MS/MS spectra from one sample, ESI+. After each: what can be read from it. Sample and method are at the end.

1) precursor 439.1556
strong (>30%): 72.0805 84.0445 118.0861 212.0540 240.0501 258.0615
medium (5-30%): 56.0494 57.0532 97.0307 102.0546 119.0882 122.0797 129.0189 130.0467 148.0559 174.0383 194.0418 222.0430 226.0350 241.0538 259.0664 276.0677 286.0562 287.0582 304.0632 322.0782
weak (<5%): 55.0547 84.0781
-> Low-mass fragments fit 118.0861 C5H12NO2+, 102.0546 C4H8NO2+, 84.0445 C4H6NO+, 72.0805 C4H10N+, 56.0494 C3H6N+. Often a marker: 84.0445 (glutamate or glutamine fragment); isomers are possible. Observed at 1.8 min.

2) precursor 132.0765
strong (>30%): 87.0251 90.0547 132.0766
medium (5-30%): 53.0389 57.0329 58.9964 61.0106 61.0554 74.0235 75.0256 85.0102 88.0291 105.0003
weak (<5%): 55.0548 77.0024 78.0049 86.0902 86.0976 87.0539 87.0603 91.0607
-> Tentatively Creatine, CN(CC(=O)O)C(=N)N (C4H9N3O2, [M+H]+). Class: Carboxylic acids and derivatives. Observed at 1.8 min.
Peak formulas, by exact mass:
- 57.0329: C3H5O+ (CH5N3O lost)
- 74.0235: C2H4NO2+ (C2H6N2 lost)
- 90.0547: C3H8NO2+ (CH2N2 lost)
- 132.0766: C4H10N3O2+ (precursor)
Possible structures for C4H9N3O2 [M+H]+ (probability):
- Creatine, CN(CC(=O)O)C(=N)N (67%)
- 2-carbamimidamidopropanoic acid, CC(NC(=N)N)C(=O)O (3%)
- other (30%)

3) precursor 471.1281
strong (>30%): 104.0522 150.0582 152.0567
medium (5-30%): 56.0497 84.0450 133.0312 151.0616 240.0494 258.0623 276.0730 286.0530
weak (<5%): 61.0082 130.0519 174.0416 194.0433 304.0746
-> Low-mass fragments fit 84.0450 C4H6NO+, 56.0497 C3H6N+. Observed at 1.9 min.

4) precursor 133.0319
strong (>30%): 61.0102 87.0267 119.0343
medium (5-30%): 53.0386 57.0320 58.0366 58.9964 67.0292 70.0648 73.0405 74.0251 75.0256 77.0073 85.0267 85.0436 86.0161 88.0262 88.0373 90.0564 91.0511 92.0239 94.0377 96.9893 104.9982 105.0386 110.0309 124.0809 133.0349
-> Ion formula probably C5H9O2S+. A better scan would help confirm this. Much of the strong signal is not assigned to this ion. Observed at 1.9 min.

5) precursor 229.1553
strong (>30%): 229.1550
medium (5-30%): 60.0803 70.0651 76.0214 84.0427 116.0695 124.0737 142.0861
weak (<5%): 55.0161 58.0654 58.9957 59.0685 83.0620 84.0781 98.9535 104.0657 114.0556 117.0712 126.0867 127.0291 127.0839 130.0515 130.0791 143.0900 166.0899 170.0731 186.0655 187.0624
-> Ion formula probably C11H21N2O3+. A better scan would help confirm this. Observed at 2.0 min.

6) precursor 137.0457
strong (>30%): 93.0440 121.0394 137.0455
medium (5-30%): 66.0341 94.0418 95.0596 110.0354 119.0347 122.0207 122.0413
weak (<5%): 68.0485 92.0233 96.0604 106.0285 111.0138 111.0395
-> C5H5N4O+; most likely C5H4N4O as [M+H]+. No structure assigned. Observed at 2.0 min.

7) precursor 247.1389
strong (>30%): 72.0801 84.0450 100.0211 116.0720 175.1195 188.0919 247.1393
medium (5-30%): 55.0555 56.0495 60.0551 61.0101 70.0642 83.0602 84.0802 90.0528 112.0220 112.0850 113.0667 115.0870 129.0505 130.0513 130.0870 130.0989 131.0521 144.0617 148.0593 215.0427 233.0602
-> Low-mass fragments fit 115.0870 C5H11N2O+, 84.0802 C5H10N+, 84.0450 C4H6NO+, 83.0602 C4H7N2+, 72.0801 C4H10N+, 56.0495 C3H6N+. Often a marker: 84.0802 (lysine or pipecolate immonium), 84.0450 (glutamate or glutamine fragment); isomers are possible. Observed at 2.0 min.

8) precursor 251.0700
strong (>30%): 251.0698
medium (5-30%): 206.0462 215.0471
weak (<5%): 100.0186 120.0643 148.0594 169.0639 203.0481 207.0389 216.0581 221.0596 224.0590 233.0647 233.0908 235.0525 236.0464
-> Ion formula probably C8H15N2O5S+. A better scan would help confirm this. Observed at 2.1 min.

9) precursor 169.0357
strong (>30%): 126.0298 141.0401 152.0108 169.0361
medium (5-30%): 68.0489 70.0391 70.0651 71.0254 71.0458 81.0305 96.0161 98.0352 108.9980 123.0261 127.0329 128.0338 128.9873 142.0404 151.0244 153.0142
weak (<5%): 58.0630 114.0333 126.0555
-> Likely Uric acid, O=c1[nH]c(=O)c2[nH]c(O)nc2[nH]1 (C5H4N4O3, [M+H]+). Class: Imidazopyrimidines. A better scan would help confirm this. Observed at 2.1 min.
Peak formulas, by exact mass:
- 98.0352: C3H4N3O+ (C2HNO2 lost)
- 126.0298: C4H4N3O2+ (HNCO lost)
- 141.0401: C4H5N4O2+ (CO lost)
- 151.0244: C5H3N4O2+ (H2O lost)
- 169.0361: C5H5N4O3+ (precursor)
Possible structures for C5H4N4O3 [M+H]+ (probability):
- Uric acid, O=c1[nH]c(=O)c2[nH]c(O)nc2[nH]1 (80%)
- 2,4-dihydro-1H-pyrazolo[4,3-d]pyrimidine-3,5,7-trione, O=c1[nH]c(=O)c2[nH][nH]c(=O)c2[nH]1 (3%)
- other (17%)

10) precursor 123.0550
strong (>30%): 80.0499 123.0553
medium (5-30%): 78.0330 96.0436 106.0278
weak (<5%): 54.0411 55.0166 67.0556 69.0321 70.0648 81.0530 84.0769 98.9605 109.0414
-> Nicotinamide, NC(=O)c1cccnc1; C6H6N2O, [M+H]+. No standard was run. Class: Pyridines and derivatives. A better scan would help confirm this. Observed at 2.2 min.
Peak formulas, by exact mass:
- 78.0330: C5H4N+ (CH3NO lost)
- 80.0499: C5H6N+ (HNCO lost)
- 96.0436: C5H6NO+ (HCN lost)
- 106.0278: C6H4NO+ (NH3 lost)
- 123.0553: C6H7N2O+ (precursor)
Possible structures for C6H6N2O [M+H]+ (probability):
- Nicotinamide, NC(=O)c1cccnc1 (92%)
- other (8%)

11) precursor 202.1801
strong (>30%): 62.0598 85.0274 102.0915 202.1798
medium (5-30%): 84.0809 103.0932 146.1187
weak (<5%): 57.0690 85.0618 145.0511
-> Tentatively 4-Hydroxy-1-(2-hydroxyethyl)-2,2,6,6-tetramethylpiperidine, CC1(C)CC(O)CC(C)(C)N1CCO (C11H23NO2, [M+H]+). A better scan would help confirm this. Observed at 2.3 min.
Peak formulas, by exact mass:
- 57.0690: C4H9+
- 62.0598: C2H8NO+
- 84.0809: C5H10N+
- 85.0274: C4H5O2+
- 102.0915: C5H12NO+
- 202.1798: C11H24NO2+ (precursor)
Possible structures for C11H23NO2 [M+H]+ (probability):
- 4-Hydroxy-1-(2-hydroxyethyl)-2,2,6,6-tetramethylpiperidine, CC1(C)CC(O)CC(C)(C)N1CCO (60%)
- other (40%)

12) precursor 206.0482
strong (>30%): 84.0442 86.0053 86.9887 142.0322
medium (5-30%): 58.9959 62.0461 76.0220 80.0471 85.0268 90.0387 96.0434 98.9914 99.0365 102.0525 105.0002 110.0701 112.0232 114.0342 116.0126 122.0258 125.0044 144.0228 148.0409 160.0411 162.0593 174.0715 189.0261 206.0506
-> C7H12NO4S+; most likely C7H11NO4S as [M+H]+. No structure assigned. Class: Carboxylic acids and derivatives. Observed at 2.3 min.
Peak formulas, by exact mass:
- 58.9959: C2H3S+
- 76.0220: C2H6NS+
- 84.0442: C4H6NO+
- 86.0053: C3H4NS+
- 96.0434: C5H6NO+
- 105.0002: C3H5O2S+
- 142.0322: C6H8NOS+ (CH2O2 + H2O lost)
Possible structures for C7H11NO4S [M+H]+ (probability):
- Dacisteine, CC(=O)NC(CSC(C)=O)C(=O)O (19%)
- other (81%)

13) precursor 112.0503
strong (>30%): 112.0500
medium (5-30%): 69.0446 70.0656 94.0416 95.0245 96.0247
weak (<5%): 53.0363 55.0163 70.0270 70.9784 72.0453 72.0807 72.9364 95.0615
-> Tentatively Cytosine, N=c1ccnc(O)[nH]1 (C4H5N3O, [M+H]+). A better scan would help confirm this. Observed at 2.4 min.
Peak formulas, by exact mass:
- 69.0446: C3H5N2+ (HNCO lost)
- 72.0453: C3H6NO+ (CN2 lost)
- 95.0245: C4H3N2O+ (NH3 lost)
- 112.0500: C4H6N3O+ (precursor)
Possible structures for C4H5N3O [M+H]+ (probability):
- Cytosine, N=c1ccnc(O)[nH]1 (69%)
- other (31%)

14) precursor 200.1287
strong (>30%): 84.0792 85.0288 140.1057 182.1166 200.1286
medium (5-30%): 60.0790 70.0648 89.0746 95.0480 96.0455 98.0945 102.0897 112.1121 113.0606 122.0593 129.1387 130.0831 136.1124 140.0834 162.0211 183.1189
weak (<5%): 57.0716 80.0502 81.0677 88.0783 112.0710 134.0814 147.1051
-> C10H18NO3+; most likely C10H17NO3 as [M+H]+. No structure assigned. Observed at 2.4 min.

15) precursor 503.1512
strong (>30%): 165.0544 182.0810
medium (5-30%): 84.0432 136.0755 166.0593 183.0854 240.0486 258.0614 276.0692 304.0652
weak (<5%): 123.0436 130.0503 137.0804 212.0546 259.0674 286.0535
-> Ion formula probably C20H27N2O13+. Observed at 2.4 min.
Peak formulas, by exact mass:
- 130.0503: C5H8NO3+
- 136.0755: C8H10NO+
- 165.0544: C9H9O3+
- 182.0810: C9H12NO3+
- 212.0546: C9H10NO5+
- 258.0614: C10H12NO7+
- 304.0652: C11H14NO9+
Possible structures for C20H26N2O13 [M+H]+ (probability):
- O=C(O)CCC(NC(=O)C(O)C(O)C(O)C(O)C(=O)O)C(=O)NC(Cc1ccc(O)cc1)C(=O)O (in silico) (13%)
- other (87%)

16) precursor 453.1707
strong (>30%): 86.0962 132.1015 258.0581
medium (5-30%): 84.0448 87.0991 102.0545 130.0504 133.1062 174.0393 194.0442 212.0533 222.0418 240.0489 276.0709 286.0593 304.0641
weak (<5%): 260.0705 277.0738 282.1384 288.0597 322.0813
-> Ion formula probably C17H29N2O12+. Class: Carboxylic acids and derivatives. Observed at 2.4 min.
Peak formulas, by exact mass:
- 84.0448: C4H6NO+
- 86.0962: C5H12N+
- 102.0545: C4H8NO2+
- 130.0504: C5H8NO3+
- 132.1015: C6H14NO2+
- 174.0393: C6H8NO5+
- 194.0442: C9H8NO4+
- 276.0709: C10H14NO8+

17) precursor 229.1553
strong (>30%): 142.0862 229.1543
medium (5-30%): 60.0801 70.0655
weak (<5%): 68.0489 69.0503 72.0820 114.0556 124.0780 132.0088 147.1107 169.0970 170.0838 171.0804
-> Tentatively Tmap, CC(C(=O)N1CCCC1C(=O)[O-])[N+](C)(C)C (C11H21N2O3, [M]+). Class: Carboxylic acids and derivatives. Observed at 2.5 min.
Peak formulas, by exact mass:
- 60.0801: C3H10N+
- 70.0655: C4H8N+
- 142.0862: C7H12NO2+ (C4H9NO lost)
- 229.1543: C11H21N2O3+ (precursor)
Possible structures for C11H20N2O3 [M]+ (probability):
- Tmap, CC(C(=O)N1CCCC1C(=O)[O-])[N+](C)(C)C (69%)
- other (31%)

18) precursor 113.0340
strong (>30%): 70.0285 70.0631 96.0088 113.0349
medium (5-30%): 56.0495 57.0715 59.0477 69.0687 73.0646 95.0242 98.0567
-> Mass differences fit HNCO to 70.0285. Low-mass fragments fit 95.0242 C4H3N2O+, 70.0285 C3H4NO+. Observed at 2.5 min.

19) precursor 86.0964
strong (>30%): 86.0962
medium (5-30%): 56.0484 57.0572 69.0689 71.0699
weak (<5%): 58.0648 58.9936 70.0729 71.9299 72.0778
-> C5H12N+; most likely C5H11N as [M+H]+. No structure assigned. A better scan would help confirm this. Observed at 2.9 min.
Peak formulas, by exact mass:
- 58.0648: C3H8N+ (C2H4 lost)
- 69.0689: C5H9+ (NH3 lost)
- 86.0962: C5H12N+ (precursor)
Possible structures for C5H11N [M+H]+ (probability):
- Piperidine, C1CCNCC1 (14%)
- pentan-2-imine, CCCC(C)=N (5%)
- 3-methylbut-3-en-2-amine, C=C(C)C(C)N (5%)
- other (76%)

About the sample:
Instrument: 6545 Q-TOF LC/MS
Preparation in this study: 5 million A549 cells extracted with cold methanol/water, lyophilized, redissolved in acetonitrile/water; Agilent 1290 UHPLC with Poroshell 120 SB-C18 column, Agilent 6545 Q-TOF.
Sample: run type: pooled QC
Data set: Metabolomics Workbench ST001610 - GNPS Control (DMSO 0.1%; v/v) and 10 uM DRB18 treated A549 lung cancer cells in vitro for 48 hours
